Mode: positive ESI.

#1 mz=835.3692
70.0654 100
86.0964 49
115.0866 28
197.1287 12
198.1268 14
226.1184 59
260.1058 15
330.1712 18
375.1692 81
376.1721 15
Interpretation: Fragments with one fitting formula: 115.0866 C5H11N2O+, 86.0964 C5H12N+, 70.0654 C4H8N+. Formula: undetermined. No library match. tR 2.3 min.

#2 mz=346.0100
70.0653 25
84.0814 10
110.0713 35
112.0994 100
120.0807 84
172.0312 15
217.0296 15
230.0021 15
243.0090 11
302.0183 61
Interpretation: Probably not a sample metabolite as such: iron adduct ion, FeC10H14N2O8+. A better scan would help confirm this. Confidence 0.70. tR 2.4 min.

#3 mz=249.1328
59.0496 35 C3H7O+
102.0548 42
111.0440 67 C6H7O2+
115.0755 52 C6H11O2+
129.0546 39 C6H9O3+
161.0807 38 C7H13O4+ (C4H8O2 lost)
203.9384 49
208.9436 55
217.1065 32 C10H17O5+ (CH4O lost)
226.9542 100
Interpretation: Likely formula C11H20O6 ([M+H]+, ion C11H21O6+). Confidence 0.92. tR 2.4 min.
Possible structures for C11H20O6 [M+H]+ (probability): 6-O-[2-(2-hydroxyethoxy)ethyl] 1-O-methyl hexanedioate, COC(=O)CCCCC(=O)OCCOCCO (in silico): 0.07; O=C(O)CCCCCC(=O)OCCOCCO (in silico): 0.04; COCCOC(=O)CCCCC(=O)OCCO (in silico): 0.03; something else: 0.86

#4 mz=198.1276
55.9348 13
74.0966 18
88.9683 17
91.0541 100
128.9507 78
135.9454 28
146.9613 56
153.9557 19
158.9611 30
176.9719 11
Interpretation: The ion is C14H16N+. Much of the strong signal is not assigned to this ion. tR 2.2 min.

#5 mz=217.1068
83.0491 17 C5H7O+
89.0595 15 C4H9O2+
101.0596 16 C5H9O2+
111.0440 68 C6H7O2+
129.0546 25 C6H9O3+ (C4H8O2 lost)
155.0701 100 C8H11O3+ (C2H6O2 lost)
156.0735 12
173.0807 94 C8H13O4+ (C2H4O lost)
194.9435 10
217.1067 73 C10H17O5+ precursor
Interpretation: Tentatively Lactone G (AA-DEG), O=C1CCCCC(=O)OCCOCCO1 (C10H16O5, [M+H]+). Confidence 0.63. tR 2.2 min.
Possible structures for C10H16O5 [M+H]+ (probability): Lactone G (AA-DEG), O=C1CCCCC(=O)OCCOCCO1: 0.63; something else: 0.37

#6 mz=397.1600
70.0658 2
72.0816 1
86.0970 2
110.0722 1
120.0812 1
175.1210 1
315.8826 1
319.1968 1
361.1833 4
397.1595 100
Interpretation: Losses from the precursor: HCl to 361.1833. Fragments with one fitting formula: 120.0812 C8H10N+, 86.0970 C5H12N+, 72.0816 C4H10N+, 70.0658 C4H8N+. Formula: undetermined. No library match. tR 2.3 min.

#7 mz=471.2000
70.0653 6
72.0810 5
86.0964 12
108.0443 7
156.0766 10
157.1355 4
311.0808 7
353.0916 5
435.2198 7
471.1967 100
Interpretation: Fragments with one fitting formula: 86.0964 C5H12N+, 72.0810 C4H10N+, 70.0653 C4H8N+. Formula: undetermined. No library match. tR 2.3 min.

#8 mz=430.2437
81.0699 9 C6H9+
84.0808 7 C5H10N+ tetrahydropyridinium (piperidine type)
102.0913 7 C5H12NO+
115.0389 12 C5H7O3+ (piece *C(=O)CCC(=O)OC)
123.1168 27 C9H15+
159.0650 25 C7H11O4+ (piece *CCOC(=O)CCC(=O)OC)
176.0917 5 C7H14NO4+
216.1229 100 C10H18NO4+
217.1262 12
430.2434 27 C21H36NO8+ precursor
Interpretation: Likely COC(=O)CCC(=O)OCCN1C(C)(C)CC(OC(=O)CCC(=O)OC)CC1(C)C (C21H35NO8, [M+H]+). Class: Carboxylic acids and derivatives. Confidence 0.78. tR 2.4 min.
Possible structures for C21H35NO8 [M+H]+ (probability): COC(=O)CCC(=O)OCCN1C(C)(C)CC(OC(=O)CCC(=O)OC)CC1(C)C: 0.78; something else: 0.22

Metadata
Source: Homo sapiens
MS platform: Q Exactive
Study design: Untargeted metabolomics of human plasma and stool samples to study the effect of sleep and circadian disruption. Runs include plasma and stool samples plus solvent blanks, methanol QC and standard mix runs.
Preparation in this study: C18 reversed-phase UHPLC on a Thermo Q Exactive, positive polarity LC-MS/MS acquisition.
Material: blood plasma
Method: C18 RP-UHPLC, positive mode, Q Exactive
Project: ONR HumanStudy
